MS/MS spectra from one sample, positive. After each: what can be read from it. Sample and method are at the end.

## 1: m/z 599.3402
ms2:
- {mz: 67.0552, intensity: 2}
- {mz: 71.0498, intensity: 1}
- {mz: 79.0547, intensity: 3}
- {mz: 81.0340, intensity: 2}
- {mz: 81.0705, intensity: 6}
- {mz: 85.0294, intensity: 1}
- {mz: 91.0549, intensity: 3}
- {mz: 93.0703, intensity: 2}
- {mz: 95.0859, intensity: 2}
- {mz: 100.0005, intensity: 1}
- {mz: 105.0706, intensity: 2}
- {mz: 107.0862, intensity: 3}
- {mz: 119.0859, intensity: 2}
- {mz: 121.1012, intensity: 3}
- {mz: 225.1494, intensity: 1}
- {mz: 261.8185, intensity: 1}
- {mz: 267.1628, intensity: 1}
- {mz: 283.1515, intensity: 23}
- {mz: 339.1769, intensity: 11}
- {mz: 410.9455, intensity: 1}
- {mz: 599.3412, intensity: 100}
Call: Ion formula probably C29H52NaO11+. Collision energy 27.5.
Peak formulas, by exact mass: 599.3412 precursor; 339.1769 C16H28NaO6+; 283.1515 C13H24NaO5+; 225.1494 C13H21O3+; 121.1012 C9H13+; 119.0859 C9H11+; 107.0862 C8H11+; 105.0706 C8H9+; 95.0859 C7H11+; 93.0703 C7H9+; 91.0549 C7H7+; 85.0294 C4H5O2+; 81.0705 C6H9+; 81.0340 C5H5O+; 79.0547 C6H7+; 71.0498 C4H7O+; 67.0552 C5H7+

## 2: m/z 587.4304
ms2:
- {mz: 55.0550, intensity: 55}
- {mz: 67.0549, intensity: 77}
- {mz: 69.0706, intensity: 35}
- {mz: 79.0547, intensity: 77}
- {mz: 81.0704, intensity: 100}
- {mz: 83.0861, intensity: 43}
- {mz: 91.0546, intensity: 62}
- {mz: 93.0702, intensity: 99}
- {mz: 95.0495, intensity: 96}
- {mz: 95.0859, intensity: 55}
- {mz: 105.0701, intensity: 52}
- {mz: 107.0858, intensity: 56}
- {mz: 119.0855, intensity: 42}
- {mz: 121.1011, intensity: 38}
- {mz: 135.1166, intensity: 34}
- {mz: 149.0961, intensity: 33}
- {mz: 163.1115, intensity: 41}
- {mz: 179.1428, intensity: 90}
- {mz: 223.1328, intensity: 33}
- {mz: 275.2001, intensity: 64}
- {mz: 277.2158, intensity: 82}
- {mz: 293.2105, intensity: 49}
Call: Ion formula probably C36H59O6+. Collision energy 27.5.
Peak formulas, by exact mass: 293.2105 C18H29O3+; 277.2158 C18H29O2+; 275.2001 C18H27O2+; 223.1328 C13H19O3+; 179.1428 C12H19O+; 163.1115 C11H15O+; 149.0961 C10H13O+; 135.1166 C10H15+; 121.1011 C9H13+; 119.0855 C9H11+; 107.0858 C8H11+; 105.0701 C8H9+; 95.0859 C7H11+; 95.0495 C6H7O+; 93.0702 C7H9+; 91.0546 C7H7+; 83.0861 C6H11+; 81.0704 C6H9+; 79.0547 C6H7+; 69.0706 C5H9+; 67.0549 C5H7+; 55.0550 C4H7+

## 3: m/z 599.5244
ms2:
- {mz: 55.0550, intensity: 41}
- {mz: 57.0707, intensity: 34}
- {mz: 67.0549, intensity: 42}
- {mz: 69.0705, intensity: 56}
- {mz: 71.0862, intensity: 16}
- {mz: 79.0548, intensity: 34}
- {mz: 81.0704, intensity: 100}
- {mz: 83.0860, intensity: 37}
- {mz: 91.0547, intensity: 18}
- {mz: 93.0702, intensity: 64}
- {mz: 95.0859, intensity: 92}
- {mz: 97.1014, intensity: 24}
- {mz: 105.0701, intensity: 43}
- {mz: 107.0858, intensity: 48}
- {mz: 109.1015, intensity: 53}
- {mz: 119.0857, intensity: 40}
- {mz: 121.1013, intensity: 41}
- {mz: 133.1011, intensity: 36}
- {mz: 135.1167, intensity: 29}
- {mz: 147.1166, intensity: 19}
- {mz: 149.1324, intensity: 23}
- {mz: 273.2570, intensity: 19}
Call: Ranked ion formulas (unconfirmed): C36H71O6+ 0.87. Top candidate: [M+H]+ of C36H70O6. Assuming C36H71O6+: fragment formulas: 273.2570 C20H33+, 149.1324 C11H17+, 147.1166 C11H15+, 135.1167 C10H15+, 133.1011 C10H13+, 121.1013 C9H13+, 119.0857 C9H11+, 109.1015 C8H13+, 107.0858 C8H11+, 105.0701 C8H9+, 97.1014 C7H13+, 95.0859 C7H11+, 93.0702 C7H9+, 91.0547 C7H7+, 83.0860 C6H11+, 81.0704 C6H9+, 79.0548 C6H7+, 71.0862 C5H11+, 69.0705 C5H9+, 67.0549 C5H7+, 57.0707 C4H9+, 55.0550 C4H7+. Collision energy 27.5.

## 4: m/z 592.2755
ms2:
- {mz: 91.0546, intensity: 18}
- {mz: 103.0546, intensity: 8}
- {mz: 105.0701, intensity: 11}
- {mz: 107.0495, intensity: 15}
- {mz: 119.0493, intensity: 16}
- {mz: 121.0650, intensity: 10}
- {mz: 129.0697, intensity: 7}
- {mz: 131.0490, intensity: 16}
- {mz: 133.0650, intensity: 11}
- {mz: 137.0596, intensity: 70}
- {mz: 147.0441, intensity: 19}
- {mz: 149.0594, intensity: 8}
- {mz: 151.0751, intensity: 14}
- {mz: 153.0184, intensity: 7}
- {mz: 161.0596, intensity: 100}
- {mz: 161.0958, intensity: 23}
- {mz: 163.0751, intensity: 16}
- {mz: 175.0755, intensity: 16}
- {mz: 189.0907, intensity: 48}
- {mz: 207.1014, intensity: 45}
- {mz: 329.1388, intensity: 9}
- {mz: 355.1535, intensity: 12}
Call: Tentatively COc1cc(C(O)C(CO)Oc2ccc(C(O)C(CO)Oc3ccc(CCCO)cc3OC)cc2OC)ccc1O or a related isomer (C30H38O11, [M+NH4]+). Likely class: Dibenzylbutane lignans. Collision energy 27.5.
Peak formulas, by exact mass: 355.1535 C21H23O5+; 329.1388 C19H21O5+; 207.1014 C12H15O3+; 189.0907 C12H13O2+; 175.0755 C11H11O2+; 163.0751 C10H11O2+; 161.0958 C11H13O+; 161.0596 C10H9O2+; 153.0184 C7H5O4+; 151.0751 C9H11O2+; 149.0594 C9H9O2+; 147.0441 C9H7O2+; 137.0596 C8H9O2+; 133.0650 C9H9O+; 131.0490 C9H7O+; 129.0697 C10H9+; 121.0650 C8H9O+; 119.0493 C8H7O+; 107.0495 C7H7O+; 105.0701 C8H9+; 103.0546 C8H7+; 91.0546 C7H7+
Structure candidates for C30H38O11 [M+NH4]+, most likely first: COc1cc(C(O)C(CO)Oc2ccc(C(O)C(CO)Oc3ccc(CCCO)cc3OC)cc2OC)ccc1O: 20%; other: 80%

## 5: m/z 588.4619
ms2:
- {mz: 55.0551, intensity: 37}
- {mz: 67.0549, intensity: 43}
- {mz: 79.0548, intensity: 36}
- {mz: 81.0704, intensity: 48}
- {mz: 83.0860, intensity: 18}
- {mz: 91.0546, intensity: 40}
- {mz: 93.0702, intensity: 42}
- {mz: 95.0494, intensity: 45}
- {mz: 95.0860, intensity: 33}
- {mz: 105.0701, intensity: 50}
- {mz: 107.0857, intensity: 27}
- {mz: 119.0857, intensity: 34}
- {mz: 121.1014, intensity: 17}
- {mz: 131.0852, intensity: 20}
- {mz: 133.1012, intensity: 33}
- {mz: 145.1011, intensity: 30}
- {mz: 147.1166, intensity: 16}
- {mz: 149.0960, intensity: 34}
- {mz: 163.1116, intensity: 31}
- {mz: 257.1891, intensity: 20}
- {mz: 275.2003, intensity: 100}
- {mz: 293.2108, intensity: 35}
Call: Ion formula probably C36H62NO5+. Collision energy 27.5.
Peak formulas, by exact mass: 293.2108 C18H29O3+; 275.2003 C18H27O2+; 257.1891 C18H25O+; 163.1116 C11H15O+; 149.0960 C10H13O+; 147.1166 C11H15+; 145.1011 C11H13+; 133.1012 C10H13+; 131.0852 C10H11+; 121.1014 C9H13+; 119.0857 C9H11+; 107.0857 C8H11+; 105.0701 C8H9+; 95.0860 C7H11+; 95.0494 C6H7O+; 93.0702 C7H9+; 91.0546 C7H7+; 83.0860 C6H11+; 81.0704 C6H9+; 79.0548 C6H7+; 67.0549 C5H7+; 55.0551 C4H7+

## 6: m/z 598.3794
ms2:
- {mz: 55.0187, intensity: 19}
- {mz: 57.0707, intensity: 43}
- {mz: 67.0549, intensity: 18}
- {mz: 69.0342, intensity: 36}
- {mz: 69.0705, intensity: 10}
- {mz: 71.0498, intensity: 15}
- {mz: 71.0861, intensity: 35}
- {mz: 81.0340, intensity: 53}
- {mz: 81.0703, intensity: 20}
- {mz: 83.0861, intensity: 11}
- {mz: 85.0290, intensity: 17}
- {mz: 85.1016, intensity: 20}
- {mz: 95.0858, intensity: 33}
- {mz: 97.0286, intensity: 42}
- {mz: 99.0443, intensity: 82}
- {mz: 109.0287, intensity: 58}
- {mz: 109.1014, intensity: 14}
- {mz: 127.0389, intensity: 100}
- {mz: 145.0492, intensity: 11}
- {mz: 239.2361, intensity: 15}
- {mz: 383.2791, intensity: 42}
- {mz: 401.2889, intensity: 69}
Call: Tentatively alpha,alpha'-Trehalose 6-palmitate, CCCCCCCCCCCCCCCC(=O)OCC1OC(OC2OC(CO)C(O)C(O)C2O)C(O)C(O)C1O or a related isomer (C28H52O12, [M+NH4]+). Collision energy 27.5.
Peak formulas, by exact mass: 401.2889 C22H41O6+ loss of C6H15NO6; 145.0492 C6H9O4+; 127.0389 C6H7O3+; 109.1014 C8H13+; 109.0287 C6H5O2+; 99.0443 C5H7O2+; 97.0286 C5H5O2+; 95.0858 C7H11+; 85.1016 C6H13+; 85.0290 C4H5O2+; 83.0861 C6H11+; 81.0703 C6H9+; 81.0340 C5H5O+; 71.0861 C5H11+; 71.0498 C4H7O+; 69.0705 C5H9+; 69.0342 C4H5O+; 67.0549 C5H7+; 57.0707 C4H9+; 55.0187 C3H3O+

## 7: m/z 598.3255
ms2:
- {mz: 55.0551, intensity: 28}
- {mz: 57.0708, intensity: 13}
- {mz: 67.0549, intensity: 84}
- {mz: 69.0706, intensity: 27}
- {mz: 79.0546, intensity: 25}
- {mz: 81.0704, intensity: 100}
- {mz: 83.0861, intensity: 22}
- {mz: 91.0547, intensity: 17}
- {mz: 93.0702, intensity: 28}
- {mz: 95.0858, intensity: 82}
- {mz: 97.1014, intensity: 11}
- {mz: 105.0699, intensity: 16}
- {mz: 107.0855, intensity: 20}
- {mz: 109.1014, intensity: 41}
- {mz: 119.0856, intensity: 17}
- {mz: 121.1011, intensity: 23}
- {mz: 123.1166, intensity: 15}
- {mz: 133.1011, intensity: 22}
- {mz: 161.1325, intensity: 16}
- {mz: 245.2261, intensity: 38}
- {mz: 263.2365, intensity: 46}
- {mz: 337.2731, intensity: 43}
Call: Tentatively the lipid SQMG 18:2 (C27H48O11S, [M+NH4]+). Collision energy 27.5.
Peak formulas, by exact mass: 337.2731 C21H37O3+; 263.2365 C18H31O+; 245.2261 C18H29+; 161.1325 C12H17+; 133.1011 C10H13+; 123.1166 C9H15+; 121.1011 C9H13+; 119.0856 C9H11+; 109.1014 C8H13+; 107.0855 C8H11+; 105.0699 C8H9+; 97.1014 C7H13+; 95.0858 C7H11+; 93.0702 C7H9+; 91.0547 C7H7+; 83.0861 C6H11+; 81.0704 C6H9+; 79.0546 C6H7+; 69.0706 C5H9+; 67.0549 C5H7+; 57.0708 C4H9+; 55.0551 C4H7+

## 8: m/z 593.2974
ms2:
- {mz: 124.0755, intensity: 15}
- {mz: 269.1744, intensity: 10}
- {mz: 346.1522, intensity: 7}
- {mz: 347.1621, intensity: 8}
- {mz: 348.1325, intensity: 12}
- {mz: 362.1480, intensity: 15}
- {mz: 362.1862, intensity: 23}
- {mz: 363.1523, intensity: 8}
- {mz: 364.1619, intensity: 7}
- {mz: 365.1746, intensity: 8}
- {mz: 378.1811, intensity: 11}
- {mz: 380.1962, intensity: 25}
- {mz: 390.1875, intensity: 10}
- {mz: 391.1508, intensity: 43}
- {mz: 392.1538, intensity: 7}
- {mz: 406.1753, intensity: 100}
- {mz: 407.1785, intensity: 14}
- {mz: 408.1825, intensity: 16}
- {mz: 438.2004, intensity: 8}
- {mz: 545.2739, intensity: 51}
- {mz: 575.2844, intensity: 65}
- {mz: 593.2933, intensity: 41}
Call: Fragments with one fitting formula: 124.0755 C7H10NO+. Collision energy 27.5.

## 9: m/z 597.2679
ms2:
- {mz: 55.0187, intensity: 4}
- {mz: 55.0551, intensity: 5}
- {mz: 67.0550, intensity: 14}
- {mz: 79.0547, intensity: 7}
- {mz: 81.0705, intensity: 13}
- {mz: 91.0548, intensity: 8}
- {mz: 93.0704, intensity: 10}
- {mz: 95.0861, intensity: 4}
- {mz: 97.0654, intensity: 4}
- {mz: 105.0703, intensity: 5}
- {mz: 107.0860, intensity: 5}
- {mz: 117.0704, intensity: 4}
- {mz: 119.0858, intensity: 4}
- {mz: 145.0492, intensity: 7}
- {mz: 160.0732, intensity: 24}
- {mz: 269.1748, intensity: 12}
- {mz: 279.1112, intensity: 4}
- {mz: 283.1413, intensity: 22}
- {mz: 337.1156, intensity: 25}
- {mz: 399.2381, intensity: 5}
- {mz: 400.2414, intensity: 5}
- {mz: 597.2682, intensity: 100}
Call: Ranked ion formulas (unconfirmed): C27H42N4O9P+ 0.19. Fragments with one fitting formula: 119.0858 C9H11+, 117.0704 C9H9+, 107.0860 C8H11+, 105.0703 C8H9+, 97.0654 C6H9O+, 95.0861 C7H11+, 93.0704 C7H9+, 91.0548 C7H7+, 81.0705 C6H9+, 79.0547 C6H7+. Often a marker: 91.0548 (benzyl or tropylium); isomers are possible. Collision energy 27.5.

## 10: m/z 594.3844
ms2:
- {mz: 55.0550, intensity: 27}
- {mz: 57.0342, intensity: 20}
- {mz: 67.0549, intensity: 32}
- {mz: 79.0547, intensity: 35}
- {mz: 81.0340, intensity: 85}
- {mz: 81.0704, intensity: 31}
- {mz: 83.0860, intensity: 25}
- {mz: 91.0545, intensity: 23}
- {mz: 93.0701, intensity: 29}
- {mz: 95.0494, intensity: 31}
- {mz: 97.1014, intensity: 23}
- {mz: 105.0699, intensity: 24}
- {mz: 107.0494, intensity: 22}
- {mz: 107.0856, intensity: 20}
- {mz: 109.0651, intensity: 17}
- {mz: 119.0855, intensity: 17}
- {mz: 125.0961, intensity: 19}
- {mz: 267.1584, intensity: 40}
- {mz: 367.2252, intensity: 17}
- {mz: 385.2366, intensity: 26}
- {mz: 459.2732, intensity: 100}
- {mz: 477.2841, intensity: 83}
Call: Fragments with one fitting formula: 125.0961 C8H13O+, 119.0855 C9H11+, 109.0651 C7H9O+, 107.0856 C8H11+, 107.0494 C7H7O+, 105.0699 C8H9+, 97.1014 C7H13+, 95.0494 C6H7O+, 93.0701 C7H9+, 91.0545 C7H7+, 83.0860 C6H11+, 81.0704 C6H9+, 81.0340 C5H5O+, 79.0547 C6H7+, 67.0549 C5H7+. Often a marker: 91.0545 (benzyl or tropylium); isomers are possible. Collision energy 27.5.

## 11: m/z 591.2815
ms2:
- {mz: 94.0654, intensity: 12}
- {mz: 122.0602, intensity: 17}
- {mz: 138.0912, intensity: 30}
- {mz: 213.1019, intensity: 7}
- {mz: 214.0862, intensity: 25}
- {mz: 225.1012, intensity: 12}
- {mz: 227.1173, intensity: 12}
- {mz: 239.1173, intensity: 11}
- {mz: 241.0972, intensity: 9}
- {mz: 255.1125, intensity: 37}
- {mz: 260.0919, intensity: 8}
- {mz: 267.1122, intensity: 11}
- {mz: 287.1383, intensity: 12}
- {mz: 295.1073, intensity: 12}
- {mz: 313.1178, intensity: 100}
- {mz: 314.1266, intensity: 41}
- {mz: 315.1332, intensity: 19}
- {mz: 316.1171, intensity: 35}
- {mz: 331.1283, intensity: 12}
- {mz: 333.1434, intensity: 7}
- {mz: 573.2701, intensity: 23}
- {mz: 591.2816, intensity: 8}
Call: Likely formula C32H38N4O7 ([M+H]+, ion C32H39N4O7+). Collision energy 27.5.
Peak formulas, by exact mass: 591.2816 precursor; 573.2701 C32H37N4O6+ loss of H2O; 333.1434 C17H21N2O5+; 331.1283 C17H19N2O5+; 315.1332 C17H19N2O4+; 314.1266 C17H18N2O4+•; 313.1178 C17H17N2O4+; 295.1073 C17H15N2O3+; 287.1383 C16H19N2O3+; 267.1122 C16H15N2O2+; 260.0919 C14H14NO4+; 255.1125 C15H15N2O2+; 241.0972 C14H13N2O2+; 239.1173 C15H15N2O+; 227.1173 C14H15N2O+; 214.0862 C13H12NO2+; 213.1019 C13H13N2O+; 138.0912 C8H12NO+; 122.0602 C7H8NO+; 94.0654 C6H8N+

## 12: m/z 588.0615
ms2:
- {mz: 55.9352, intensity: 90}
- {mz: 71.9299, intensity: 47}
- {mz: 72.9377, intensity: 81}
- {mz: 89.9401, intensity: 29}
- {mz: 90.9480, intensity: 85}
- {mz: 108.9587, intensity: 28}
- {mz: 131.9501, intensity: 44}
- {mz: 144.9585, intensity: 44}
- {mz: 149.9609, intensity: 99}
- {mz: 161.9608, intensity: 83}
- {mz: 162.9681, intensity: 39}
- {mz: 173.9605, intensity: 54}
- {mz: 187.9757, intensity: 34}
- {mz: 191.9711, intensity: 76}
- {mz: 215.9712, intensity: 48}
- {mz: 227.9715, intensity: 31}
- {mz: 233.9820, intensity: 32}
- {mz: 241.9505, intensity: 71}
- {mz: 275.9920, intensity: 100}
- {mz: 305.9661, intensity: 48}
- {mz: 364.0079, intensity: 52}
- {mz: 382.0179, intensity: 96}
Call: Reads as inorganic or metal-containing ion. Collision energy 27.5.

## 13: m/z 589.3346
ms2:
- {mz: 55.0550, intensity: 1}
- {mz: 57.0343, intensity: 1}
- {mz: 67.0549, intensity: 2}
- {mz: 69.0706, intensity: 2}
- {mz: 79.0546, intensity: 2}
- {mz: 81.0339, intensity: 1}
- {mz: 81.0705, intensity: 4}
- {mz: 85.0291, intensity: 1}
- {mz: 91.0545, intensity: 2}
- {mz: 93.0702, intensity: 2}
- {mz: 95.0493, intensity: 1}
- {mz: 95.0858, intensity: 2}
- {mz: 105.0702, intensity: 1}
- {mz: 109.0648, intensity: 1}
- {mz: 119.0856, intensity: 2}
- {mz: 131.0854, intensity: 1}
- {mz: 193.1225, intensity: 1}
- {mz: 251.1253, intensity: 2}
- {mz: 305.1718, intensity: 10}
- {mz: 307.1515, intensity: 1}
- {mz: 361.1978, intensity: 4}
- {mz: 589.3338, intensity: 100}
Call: Ion formula probably C31H50NaO9+. Collision energy 27.5.
Peak formulas, by exact mass: 589.3338 precursor; 361.1978 C19H30NaO5+; 307.1515 C15H24NaO5+; 305.1718 C16H26NaO4+; 251.1253 C12H20NaO4+; 193.1225 C12H17O2+; 131.0854 C10H11+; 119.0856 C9H11+; 109.0648 C7H9O+; 105.0702 C8H9+; 95.0858 C7H11+; 95.0493 C6H7O+; 93.0702 C7H9+; 91.0545 C7H7+; 85.0291 C4H5O2+; 81.0705 C6H9+; 81.0339 C5H5O+; 79.0546 C6H7+; 69.0706 C5H9+; 67.0549 C5H7+; 57.0343 C3H5O+; 55.0550 C4H7+
Structure candidates for C31H50O9 [M+Na]+, most likely first: Rebecsinib, CCC(OC)C(C)C1OC1C(O)C(C)C=CC=C(C)C1OC(=O)CC(O)CCC(C)(O)C(OC(C)=O)C=CC1C: 17%; CCC(O)C(C)C1OC1CC(C)(O)C=CC=C(C)C1OC(=O)CC(O)CCC(C)(OC)C(OC(C)=O)C=CC1C: 3%; other: 80%

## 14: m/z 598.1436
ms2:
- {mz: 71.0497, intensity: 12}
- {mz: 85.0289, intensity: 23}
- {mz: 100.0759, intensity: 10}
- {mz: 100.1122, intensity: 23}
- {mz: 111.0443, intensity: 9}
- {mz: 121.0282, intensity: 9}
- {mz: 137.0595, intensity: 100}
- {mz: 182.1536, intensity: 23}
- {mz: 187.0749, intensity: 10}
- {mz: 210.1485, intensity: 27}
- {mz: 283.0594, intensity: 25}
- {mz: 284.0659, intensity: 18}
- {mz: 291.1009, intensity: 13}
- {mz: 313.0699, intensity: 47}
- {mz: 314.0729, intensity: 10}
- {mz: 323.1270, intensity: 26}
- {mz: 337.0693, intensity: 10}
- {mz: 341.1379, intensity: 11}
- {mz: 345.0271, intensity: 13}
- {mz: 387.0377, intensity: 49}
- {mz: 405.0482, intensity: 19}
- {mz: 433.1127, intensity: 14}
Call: Fragments with one fitting formula: 111.0443 C6H7O2+, 100.1122 C6H14N+, 100.0759 C5H10NO+, 85.0289 C4H5O2+, 71.0497 C4H7O+. Collision energy 27.5.

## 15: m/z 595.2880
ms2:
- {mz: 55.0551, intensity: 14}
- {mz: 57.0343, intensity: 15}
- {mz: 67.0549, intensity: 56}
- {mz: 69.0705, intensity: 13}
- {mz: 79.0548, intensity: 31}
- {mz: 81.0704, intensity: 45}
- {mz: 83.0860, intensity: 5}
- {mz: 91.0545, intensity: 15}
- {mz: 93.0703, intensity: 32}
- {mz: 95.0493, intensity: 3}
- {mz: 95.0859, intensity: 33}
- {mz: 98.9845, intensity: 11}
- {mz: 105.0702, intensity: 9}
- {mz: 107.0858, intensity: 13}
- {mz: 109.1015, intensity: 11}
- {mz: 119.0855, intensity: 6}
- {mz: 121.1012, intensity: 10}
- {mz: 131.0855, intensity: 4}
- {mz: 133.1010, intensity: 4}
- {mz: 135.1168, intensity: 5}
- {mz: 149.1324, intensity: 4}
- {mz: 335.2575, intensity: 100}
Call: Likely the lipid LPI 18:3 (C27H47O12P, [M+H]+). Collision energy 27.5.
Peak formulas, by exact mass: 335.2575 C21H35O3+; 135.1168 C10H15+; 131.0855 C10H11+; 121.1012 C9H13+; 119.0855 C9H11+; 109.1015 C8H13+; 107.0858 C8H11+; 105.0702 C8H9+; 98.9845 H4O4P+; 95.0859 C7H11+; 93.0703 C7H9+; 91.0545 C7H7+; 83.0860 C6H11+; 81.0704 C6H9+; 79.0548 C6H7+; 69.0705 C5H9+; 67.0549 C5H7+; 57.0343 C3H5O+; 55.0551 C4H7+

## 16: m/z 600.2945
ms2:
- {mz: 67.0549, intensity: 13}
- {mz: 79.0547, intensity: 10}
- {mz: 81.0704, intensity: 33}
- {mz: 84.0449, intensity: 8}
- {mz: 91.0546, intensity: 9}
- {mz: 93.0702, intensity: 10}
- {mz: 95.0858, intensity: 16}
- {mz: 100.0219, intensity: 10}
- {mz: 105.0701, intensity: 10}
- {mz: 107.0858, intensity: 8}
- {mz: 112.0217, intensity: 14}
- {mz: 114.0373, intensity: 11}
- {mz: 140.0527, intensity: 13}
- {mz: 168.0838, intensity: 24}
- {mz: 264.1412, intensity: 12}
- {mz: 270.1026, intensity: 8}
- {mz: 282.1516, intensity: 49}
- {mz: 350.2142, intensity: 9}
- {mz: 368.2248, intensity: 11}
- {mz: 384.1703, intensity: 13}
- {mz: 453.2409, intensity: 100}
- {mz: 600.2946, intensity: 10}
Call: Ranked ion formulas (unconfirmed): C28H46N3O9S+ 0.19. Fragments with one fitting formula: 107.0858 C8H11+, 105.0701 C8H9+, 95.0858 C7H11+, 93.0702 C7H9+, 91.0546 C7H7+, 84.0449 C4H6NO+, 81.0704 C6H9+, 79.0547 C6H7+, 67.0549 C5H7+. Collision energy 27.5.

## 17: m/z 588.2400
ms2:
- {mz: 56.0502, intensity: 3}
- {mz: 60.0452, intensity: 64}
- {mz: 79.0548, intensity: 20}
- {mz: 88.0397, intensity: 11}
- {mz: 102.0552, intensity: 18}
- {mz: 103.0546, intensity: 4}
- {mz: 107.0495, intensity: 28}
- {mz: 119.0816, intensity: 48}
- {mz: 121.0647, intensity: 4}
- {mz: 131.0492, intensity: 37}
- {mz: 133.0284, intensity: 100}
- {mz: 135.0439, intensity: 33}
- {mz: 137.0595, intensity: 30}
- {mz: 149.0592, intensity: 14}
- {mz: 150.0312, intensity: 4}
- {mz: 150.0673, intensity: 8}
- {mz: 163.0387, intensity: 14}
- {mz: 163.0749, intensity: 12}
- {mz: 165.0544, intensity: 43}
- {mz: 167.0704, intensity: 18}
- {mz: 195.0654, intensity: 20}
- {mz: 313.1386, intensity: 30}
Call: Fragments with one fitting formula: 119.0816 C4H11N2O2+, 107.0495 C7H7O+, 102.0552 C4H8NO2+, 88.0397 C3H6NO2+, 79.0548 C6H7+. Collision energy 27.5.

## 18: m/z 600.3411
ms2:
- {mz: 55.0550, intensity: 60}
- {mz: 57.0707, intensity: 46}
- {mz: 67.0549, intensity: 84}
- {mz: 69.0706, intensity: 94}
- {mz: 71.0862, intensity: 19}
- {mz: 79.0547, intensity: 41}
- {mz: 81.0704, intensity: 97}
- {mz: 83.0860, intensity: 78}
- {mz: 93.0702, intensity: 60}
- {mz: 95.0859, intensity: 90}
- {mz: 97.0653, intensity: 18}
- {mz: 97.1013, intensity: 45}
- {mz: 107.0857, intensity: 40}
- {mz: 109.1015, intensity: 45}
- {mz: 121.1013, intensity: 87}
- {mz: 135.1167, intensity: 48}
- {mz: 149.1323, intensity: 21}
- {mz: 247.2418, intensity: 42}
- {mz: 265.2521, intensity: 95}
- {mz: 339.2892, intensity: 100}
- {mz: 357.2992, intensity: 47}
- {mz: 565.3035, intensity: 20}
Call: Tentatively the lipid SQMG 18:1 (C27H50O11S, [M+NH4]+). Collision energy 27.5.
Peak formulas, by exact mass: 565.3035 C27H49O10S+ loss of H2O + NH3; 357.2992 C21H41O4+; 339.2892 C21H39O3+; 265.2521 C18H33O+; 247.2418 C18H31+; 149.1323 C11H17+; 135.1167 C10H15+; 121.1013 C9H13+; 109.1015 C8H13+; 107.0857 C8H11+; 97.1013 C7H13+; 97.0653 C6H9O+; 95.0859 C7H11+; 93.0702 C7H9+; 83.0860 C6H11+; 81.0704 C6H9+; 79.0547 C6H7+; 71.0862 C5H11+; 69.0706 C5H9+; 67.0549 C5H7+; 57.0707 C4H9+; 55.0550 C4H7+

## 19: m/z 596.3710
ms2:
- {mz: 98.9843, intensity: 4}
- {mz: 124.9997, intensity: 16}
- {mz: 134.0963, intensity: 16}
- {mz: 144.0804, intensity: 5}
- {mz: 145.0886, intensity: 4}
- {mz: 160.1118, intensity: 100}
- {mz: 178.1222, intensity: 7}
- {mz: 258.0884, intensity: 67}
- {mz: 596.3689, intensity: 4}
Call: Tentatively the lipid LPC 24:6 (C32H54NO7P, [M+H]+). Collision energy 27.5.
Peak formulas, by exact mass: 596.3689 precursor; 258.0884 C11H17NO4P+; 178.1222 C11H16NO+; 160.1118 C11H14N+; 144.0804 C10H10N+; 134.0963 C9H12N+; 124.9997 C2H6O4P+; 98.9843 H4O4P+

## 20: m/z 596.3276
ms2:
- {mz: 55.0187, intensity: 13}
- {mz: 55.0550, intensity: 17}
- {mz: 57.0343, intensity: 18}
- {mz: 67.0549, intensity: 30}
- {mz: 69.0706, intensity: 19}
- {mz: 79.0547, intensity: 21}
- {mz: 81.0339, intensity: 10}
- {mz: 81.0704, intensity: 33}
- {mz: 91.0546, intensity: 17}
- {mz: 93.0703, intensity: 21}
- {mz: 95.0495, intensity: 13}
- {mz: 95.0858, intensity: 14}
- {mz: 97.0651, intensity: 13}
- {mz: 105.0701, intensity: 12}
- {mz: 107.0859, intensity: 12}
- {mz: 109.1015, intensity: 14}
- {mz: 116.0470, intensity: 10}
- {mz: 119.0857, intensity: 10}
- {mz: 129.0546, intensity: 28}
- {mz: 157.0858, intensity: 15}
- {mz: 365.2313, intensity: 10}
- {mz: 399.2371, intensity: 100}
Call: Likely formula C27H46O13 ([M+NH4]+, ion C27H50NO13+). Collision energy 27.5.
Peak formulas, by exact mass: 399.2371 C21H35O7+ loss of C6H15NO6; 157.0858 C8H13O3+; 129.0546 C6H9O3+; 119.0857 C9H11+; 109.1015 C8H13+; 107.0859 C8H11+; 105.0701 C8H9+; 97.0651 C6H9O+; 95.0858 C7H11+; 95.0495 C6H7O+; 93.0703 C7H9+; 91.0546 C7H7+; 81.0704 C6H9+; 81.0339 C5H5O+; 79.0547 C6H7+; 69.0706 C5H9+; 67.0549 C5H7+; 57.0343 C3H5O+; 55.0550 C4H7+; 55.0187 C3H3O+

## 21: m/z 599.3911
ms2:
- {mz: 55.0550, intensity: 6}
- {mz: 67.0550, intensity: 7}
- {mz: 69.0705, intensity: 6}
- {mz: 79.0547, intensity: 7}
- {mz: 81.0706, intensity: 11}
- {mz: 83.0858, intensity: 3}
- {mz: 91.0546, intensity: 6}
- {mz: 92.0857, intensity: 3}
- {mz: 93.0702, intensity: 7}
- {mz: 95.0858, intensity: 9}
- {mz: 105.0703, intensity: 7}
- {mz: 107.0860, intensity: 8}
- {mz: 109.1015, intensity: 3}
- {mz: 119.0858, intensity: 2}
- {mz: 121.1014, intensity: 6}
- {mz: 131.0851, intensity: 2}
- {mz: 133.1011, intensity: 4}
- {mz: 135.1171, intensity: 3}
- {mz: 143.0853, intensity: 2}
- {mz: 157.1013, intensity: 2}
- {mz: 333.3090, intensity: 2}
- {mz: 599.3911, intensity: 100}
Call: Ranked ion formulas (unconfirmed): C29H60O10P+ 0.34; C34H56NaO7+ 0.18. Fragments with one fitting formula: 157.1013 C12H13+, 143.0853 C11H11+, 135.1171 C10H15+, 133.1011 C10H13+, 131.0851 C10H11+, 121.1014 C9H13+, 119.0858 C9H11+, 109.1015 C8H13+, 107.0860 C8H11+, 105.0703 C8H9+, 95.0858 C7H11+, 93.0702 C7H9+, 91.0546 C7H7+, 83.0858 C6H11+, 81.0706 C6H9+, 79.0547 C6H7+, 69.0705 C5H9+. Often a marker: 91.0546 (benzyl or tropylium); isomers are possible. Collision energy 27.5.

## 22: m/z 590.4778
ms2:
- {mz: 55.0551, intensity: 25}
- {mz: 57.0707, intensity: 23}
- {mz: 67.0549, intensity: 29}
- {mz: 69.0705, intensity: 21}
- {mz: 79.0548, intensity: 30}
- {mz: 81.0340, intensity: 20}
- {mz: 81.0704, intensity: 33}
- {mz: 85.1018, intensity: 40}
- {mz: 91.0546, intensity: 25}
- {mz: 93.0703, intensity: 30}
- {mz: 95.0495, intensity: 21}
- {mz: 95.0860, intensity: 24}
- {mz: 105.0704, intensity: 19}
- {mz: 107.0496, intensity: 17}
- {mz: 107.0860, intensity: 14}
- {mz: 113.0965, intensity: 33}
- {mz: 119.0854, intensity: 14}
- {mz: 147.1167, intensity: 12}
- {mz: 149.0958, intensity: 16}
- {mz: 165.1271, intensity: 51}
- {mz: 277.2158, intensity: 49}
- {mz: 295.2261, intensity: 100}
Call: Ranked ion formulas (unconfirmed): C36H64NO5+ 0.84. Top candidate: [M+NH4]+ of C36H60O5. Assuming C36H64NO5+: assigned ions: 295.2261 C18H31O3+, 277.2158 C18H29O2+, 165.1271 C11H17O+, 149.0958 C10H13O+, 147.1167 C11H15+, 119.0854 C9H11+, 113.0965 C7H13O+, 107.0860 C8H11+, 107.0496 C7H7O+, 105.0704 C8H9+, 95.0860 C7H11+, 95.0495 C6H7O+, 93.0703 C7H9+, 91.0546 C7H7+, 85.1018 C6H13+, 81.0704 C6H9+, 81.0340 C5H5O+, 79.0548 C6H7+, 69.0705 C5H9+, 67.0549 C5H7+, 57.0707 C4H9+, 55.0551 C4H7+. Collision energy 27.5.

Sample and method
Source given for the study: Cycas revoluta
Instrument: Q Exactive
Study: Reference metabolome of Cycas revoluta, several tissues, redundant spectra removed
